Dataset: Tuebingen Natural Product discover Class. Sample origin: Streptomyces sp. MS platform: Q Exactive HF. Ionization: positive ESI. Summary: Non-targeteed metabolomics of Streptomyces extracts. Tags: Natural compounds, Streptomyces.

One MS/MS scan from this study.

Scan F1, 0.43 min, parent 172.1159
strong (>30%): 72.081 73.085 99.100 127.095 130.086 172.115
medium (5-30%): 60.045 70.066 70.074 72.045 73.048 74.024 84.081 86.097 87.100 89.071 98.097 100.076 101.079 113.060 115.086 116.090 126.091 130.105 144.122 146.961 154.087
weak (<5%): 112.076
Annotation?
Likely formula C8H14N2O2 ([M+H]+, ion C8H15N2O2+). Likely class: Carboxylic acids and derivatives. The selected precursor is its M+1 isotope peak. Estimated probability 0.85.
